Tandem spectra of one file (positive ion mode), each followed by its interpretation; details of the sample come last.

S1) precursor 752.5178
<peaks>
57.0706		13 C4H9+,
67.0548		18 C5H7+,
69.0706		8 C5H9+,
71.0862		7 C5H11+,
81.0704		20 C6H9+,
86.0969		60 C5H12N+,
95.0859		18 C7H11+,
109.1014		8 C8H13+,
146.9816		80 C2H5NaO4P+,
184.0743		8,
213.9060		39,
262.2528		26 C18H32N+,
547.4736		8,
569.4531		42,
570.4571		7,
685.4348		100,
693.4474		42 C37H67NaO8P+ (loss of C3H9N),
752.5176		61 C40H76NNaO8P+ (precursor)
</peaks>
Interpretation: Ion formula probably C40H76NNaO8P+. Likely class: Glycerophospholipids. RT 11.0 min. Energy setting: 40.

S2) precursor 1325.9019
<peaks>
251.0468		8 C12H12O4P+,
300.9784		19,
307.1170		3,
327.0377		5,
327.0784		80 C18H16O4P+,
383.1408		46,
439.2028		82,
495.2664		82,
551.3247		27,
607.2879		7,
607.3901		85,
608.3895		7,
663.4537		100,
664.4583		6,
710.4138		9
</peaks>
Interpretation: Ion formula C84H127O8P2+; adduct and structure open. Likely class: Organic phosphoric acids and derivatives. Another ion of the same compound would help confirm this. RT 11.0 min. Energy setting: 40.

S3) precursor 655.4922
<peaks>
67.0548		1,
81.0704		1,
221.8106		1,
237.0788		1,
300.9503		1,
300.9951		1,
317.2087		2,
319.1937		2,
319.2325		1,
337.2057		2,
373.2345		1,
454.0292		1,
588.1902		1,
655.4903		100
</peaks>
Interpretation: Ion formula probably C39H68NaO6+. A better scan would help confirm this. The spectrum may be mixed. RT 11.0 min. Energy setting: 40.

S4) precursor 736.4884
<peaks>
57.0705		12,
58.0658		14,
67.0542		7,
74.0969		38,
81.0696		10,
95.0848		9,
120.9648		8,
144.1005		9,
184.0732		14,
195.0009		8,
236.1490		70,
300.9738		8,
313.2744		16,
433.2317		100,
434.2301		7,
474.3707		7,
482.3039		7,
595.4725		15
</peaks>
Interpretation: By mass alone: 81.0696 C6H9+, 74.0969 C4H12N+, 67.0542 C5H7+, 58.0658 C3H8N+, 57.0705 C4H9+. The spectrum may be mixed. RT 11.0 min. Energy setting: 40.

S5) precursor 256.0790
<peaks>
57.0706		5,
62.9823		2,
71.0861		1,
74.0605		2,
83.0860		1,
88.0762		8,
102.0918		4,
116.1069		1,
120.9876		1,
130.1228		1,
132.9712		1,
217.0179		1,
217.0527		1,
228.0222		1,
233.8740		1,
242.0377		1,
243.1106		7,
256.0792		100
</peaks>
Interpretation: By mass alone: 102.0918 C5H12NO+, 88.0762 C4H10NO+, 74.0605 C3H8NO+, 71.0861 C5H11+, 57.0706 C4H9+. RT 11.0 min. Energy setting: 40.

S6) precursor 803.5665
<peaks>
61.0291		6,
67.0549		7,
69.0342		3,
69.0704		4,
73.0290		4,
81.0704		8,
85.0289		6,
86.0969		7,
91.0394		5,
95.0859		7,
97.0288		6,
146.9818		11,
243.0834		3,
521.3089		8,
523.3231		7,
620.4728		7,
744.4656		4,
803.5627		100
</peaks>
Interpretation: By mass alone: 97.0288 C5H5O2+, 95.0859 C7H11+, 91.0394 C3H7O3+, 86.0969 C5H12N+, 85.0289 C4H5O2+, 81.0704 C6H9+, 73.0290 C3H5O2+, 69.0704 C5H9+, 69.0342 C4H5O+, 67.0549 C5H7+, 61.0291 C2H5O2+. RT 11.0 min. Energy setting: 40.

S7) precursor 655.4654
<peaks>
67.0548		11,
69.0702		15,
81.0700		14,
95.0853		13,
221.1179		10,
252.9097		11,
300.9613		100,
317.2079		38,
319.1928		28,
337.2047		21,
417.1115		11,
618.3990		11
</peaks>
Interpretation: By mass alone: 95.0853 C7H11+, 81.0700 C6H9+, 69.0702 C5H9+, 67.0548 C5H7+. RT 11.0 min. Energy setting: 40.

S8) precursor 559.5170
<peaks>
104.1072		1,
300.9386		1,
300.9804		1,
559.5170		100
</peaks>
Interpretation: Likely inorganic or metal-containing ion. A better scan would help confirm this. RT 11.0 min. Energy setting: 40.

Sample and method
Organism: Triticum aestivum
Acquired on: Thermo Q Exactive HF-X Orbitrap
Extract: 80% methanol
Material: grain
Strain: Zhengmai 7698
Method: positive polarity, C18
This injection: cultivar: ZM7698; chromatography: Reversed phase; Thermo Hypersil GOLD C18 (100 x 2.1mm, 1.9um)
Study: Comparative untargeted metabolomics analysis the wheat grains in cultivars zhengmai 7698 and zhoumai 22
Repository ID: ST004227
